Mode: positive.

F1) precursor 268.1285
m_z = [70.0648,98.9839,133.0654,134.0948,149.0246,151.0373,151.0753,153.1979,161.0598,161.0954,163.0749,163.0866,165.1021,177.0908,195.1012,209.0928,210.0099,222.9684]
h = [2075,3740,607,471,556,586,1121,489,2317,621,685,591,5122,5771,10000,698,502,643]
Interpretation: By mass alone: 70.0648 C4H8N+. Ranked ion formulas (unconfirmed): C12H18N3O4+ (73% of fragment height). It comes off at 6.7 min.

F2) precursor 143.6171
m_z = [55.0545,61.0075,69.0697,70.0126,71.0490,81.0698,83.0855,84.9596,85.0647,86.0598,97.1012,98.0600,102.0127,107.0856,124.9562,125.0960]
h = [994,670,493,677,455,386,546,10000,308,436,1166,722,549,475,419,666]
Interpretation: No confident match or formula. It comes off at 6.7 min.

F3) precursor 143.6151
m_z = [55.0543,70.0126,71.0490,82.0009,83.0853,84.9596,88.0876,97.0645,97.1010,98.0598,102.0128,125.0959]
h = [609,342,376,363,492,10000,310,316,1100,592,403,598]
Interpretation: Unknown. It comes off at 7.1 min.

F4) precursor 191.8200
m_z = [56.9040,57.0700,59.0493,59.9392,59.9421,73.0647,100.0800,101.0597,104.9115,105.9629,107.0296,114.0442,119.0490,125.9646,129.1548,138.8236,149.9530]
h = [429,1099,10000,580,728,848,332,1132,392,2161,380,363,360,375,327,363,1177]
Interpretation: Not annotated. It comes off at 6.9 min.

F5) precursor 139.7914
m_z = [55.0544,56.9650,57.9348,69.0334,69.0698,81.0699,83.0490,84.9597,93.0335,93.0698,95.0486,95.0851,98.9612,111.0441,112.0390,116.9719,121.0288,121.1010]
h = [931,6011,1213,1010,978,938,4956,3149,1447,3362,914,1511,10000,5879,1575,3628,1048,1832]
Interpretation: No annotation. It comes off at 6.7 min.

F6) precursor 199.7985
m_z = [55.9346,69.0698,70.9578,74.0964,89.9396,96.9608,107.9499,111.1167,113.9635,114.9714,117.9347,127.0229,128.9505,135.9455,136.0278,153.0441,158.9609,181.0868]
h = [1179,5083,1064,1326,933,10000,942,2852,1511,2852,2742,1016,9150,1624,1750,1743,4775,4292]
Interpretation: No annotation. It comes off at 6.8 min.

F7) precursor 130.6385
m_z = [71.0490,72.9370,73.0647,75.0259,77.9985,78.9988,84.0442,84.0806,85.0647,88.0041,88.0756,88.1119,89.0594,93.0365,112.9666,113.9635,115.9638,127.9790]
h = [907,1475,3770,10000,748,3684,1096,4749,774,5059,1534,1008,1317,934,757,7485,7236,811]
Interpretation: Unknown. It comes off at 7.0 min.

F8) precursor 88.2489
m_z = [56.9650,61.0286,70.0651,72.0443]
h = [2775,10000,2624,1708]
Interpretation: Unassigned. It comes off at 7.1 min.

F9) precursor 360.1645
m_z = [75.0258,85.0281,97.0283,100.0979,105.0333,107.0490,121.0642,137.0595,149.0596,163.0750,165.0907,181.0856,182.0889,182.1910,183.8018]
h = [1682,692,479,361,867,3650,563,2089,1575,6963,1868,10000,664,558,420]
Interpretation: C16H26NO8+; most likely C16H22O8 as [M+NH4]+. No structure assigned. It comes off at 7.0 min.
Peaks:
  85.0281 C4H5O2+
  97.0283 C5H5O2+
  105.0333 C7H5O+
  107.0490 C7H7O+
  121.0642 C8H9O+
  137.0595 C8H9O2+
  149.0596 C9H9O2+
  163.0750 C10H11O2+
  165.0907 C10H13O2+
  181.0856 C10H13O3+
  182.1910 C12H24N+

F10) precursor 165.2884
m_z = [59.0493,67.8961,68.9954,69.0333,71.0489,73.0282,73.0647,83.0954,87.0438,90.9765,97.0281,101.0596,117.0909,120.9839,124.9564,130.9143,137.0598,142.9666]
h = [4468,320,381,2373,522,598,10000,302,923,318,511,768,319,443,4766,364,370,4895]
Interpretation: Unassigned. It comes off at 7.1 min.

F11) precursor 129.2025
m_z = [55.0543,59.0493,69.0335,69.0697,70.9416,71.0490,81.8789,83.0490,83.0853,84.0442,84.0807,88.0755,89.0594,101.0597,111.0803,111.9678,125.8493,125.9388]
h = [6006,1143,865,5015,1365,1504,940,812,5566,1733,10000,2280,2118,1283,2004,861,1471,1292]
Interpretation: Not annotated. It comes off at 6.5 min.

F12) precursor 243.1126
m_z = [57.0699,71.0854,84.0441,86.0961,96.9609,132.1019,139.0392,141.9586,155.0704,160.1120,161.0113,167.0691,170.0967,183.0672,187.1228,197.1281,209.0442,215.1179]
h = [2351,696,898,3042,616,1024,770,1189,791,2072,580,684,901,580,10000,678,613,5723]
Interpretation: Tentative composition C14H15N2O2+. It comes off at 7.0 min.
Peaks:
  57.0699 C4H9+
  84.0441 C4H6NO+
  160.1120 C11H14N+
  170.0967 C12H12N+
  187.1228 C12H15N2+
  215.1179 C13H15N2O+
Possible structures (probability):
  cyclo(-L-Phe-D-6-Hyp), O=C1C(Cc2ccccc2)N=C(O)C2(O)CCCN12 as [M+H-H2O]+ 25%
  cyclo(6,7-en-Pro-Phe), O=C1NC(Cc2ccccc2)C(=O)N2CCC=C12 as [M+H]+ 15%
  3S-hydroxylcyclo(S-Pro-S-Phe), O=C1NC(Cc2ccccc2)C(=O)N2C(O)CCC12 as [M+H-H2O]+ 7%
  something else 53%

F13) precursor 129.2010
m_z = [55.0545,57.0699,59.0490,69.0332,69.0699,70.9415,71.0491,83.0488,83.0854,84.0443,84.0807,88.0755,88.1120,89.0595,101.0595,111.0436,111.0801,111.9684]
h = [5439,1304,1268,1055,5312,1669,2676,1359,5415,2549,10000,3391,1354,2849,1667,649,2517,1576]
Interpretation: Unknown. It comes off at 6.7 min.

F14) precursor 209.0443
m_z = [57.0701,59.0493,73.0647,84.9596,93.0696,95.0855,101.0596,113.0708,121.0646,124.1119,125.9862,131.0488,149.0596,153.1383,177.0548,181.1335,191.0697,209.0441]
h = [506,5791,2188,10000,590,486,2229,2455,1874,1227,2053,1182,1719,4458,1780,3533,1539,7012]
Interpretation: Tentative composition C10H9O5+. Another ion of the same compound would help confirm this. It comes off at 6.7 min.

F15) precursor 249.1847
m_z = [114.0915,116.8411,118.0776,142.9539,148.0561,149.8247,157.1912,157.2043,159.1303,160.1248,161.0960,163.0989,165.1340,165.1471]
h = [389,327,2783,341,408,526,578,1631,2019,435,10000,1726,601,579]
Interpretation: C16H25O2+; most likely C16H24O2 as [M+H]+. No structure assigned. It comes off at 6.7 min.
Peaks:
  118.0776 C9H10+•
  161.0960 C11H13O+

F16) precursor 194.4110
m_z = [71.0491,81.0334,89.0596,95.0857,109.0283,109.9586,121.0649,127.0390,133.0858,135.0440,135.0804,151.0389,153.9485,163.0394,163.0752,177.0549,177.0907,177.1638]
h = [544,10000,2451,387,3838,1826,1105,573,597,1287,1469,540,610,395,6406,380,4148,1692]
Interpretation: No annotation. It comes off at 6.9 min.

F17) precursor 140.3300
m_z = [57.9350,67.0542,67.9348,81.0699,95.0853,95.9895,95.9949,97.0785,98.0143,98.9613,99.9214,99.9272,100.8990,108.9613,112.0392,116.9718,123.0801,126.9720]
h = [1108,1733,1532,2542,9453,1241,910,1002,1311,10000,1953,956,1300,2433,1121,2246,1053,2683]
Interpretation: Unassigned. It comes off at 7.1 min.

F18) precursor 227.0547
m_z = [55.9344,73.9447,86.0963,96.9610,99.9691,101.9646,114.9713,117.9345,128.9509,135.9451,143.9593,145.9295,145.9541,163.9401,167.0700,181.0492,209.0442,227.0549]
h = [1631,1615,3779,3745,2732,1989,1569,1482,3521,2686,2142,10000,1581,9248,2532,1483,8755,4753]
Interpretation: Precursor loses H2O to 209.0442, CH2O2 to 181.0492. It comes off at 6.8 min.

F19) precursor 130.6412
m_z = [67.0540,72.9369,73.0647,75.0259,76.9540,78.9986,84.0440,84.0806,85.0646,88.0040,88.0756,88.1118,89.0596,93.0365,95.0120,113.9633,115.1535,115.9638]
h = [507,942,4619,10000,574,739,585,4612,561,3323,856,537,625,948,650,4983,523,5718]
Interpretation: Unknown. It comes off at 6.5 min.

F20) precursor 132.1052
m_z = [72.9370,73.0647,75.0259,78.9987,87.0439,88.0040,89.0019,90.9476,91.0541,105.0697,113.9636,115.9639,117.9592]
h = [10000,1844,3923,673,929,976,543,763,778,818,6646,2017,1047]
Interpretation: Not annotated. It comes off at 6.5 min.

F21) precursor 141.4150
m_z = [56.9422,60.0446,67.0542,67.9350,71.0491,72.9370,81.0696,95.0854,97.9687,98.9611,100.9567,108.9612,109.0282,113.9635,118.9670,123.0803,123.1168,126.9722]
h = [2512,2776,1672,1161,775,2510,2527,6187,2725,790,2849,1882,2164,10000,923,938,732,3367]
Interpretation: Not annotated. It comes off at 6.7 min.

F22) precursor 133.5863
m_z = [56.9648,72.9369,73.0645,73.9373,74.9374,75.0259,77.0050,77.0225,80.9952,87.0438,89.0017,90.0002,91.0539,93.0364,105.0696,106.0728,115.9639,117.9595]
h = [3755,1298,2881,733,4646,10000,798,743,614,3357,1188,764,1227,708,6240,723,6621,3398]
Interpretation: Unknown. It comes off at 6.5 min.

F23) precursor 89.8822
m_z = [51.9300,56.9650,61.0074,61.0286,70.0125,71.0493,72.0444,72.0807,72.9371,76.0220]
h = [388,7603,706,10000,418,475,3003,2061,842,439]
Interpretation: Not annotated. It comes off at 6.7 min.

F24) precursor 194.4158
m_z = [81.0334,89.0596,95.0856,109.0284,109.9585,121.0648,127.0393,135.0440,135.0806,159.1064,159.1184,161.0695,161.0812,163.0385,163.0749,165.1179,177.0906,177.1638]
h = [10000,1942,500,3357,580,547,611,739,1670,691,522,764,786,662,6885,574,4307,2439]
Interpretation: Not annotated. It comes off at 6.8 min.

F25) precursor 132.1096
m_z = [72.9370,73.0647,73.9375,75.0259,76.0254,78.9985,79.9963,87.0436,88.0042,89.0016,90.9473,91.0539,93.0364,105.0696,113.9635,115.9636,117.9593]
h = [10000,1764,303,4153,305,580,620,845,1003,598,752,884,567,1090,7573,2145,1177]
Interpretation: Tentative composition C7H15O2+. The selected precursor is its M+1 isotope peak. It comes off at 6.5 min.

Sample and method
The study covers: Aspergillaceae sp., Meruliaceae sp.
Instrument: Q Exactive Plus
Study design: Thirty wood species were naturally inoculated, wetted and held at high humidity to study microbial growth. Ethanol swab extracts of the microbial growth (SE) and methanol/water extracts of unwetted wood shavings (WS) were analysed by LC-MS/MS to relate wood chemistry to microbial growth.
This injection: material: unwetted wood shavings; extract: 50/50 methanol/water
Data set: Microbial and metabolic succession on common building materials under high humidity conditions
